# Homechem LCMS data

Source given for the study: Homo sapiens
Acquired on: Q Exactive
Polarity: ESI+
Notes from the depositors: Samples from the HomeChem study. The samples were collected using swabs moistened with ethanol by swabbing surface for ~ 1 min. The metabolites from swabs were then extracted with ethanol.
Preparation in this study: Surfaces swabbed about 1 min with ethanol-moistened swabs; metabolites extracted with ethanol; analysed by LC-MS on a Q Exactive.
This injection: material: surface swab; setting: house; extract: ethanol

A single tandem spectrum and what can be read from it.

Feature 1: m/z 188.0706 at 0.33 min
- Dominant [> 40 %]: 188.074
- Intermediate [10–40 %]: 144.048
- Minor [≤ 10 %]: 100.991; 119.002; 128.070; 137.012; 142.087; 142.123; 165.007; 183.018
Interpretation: No annotation.
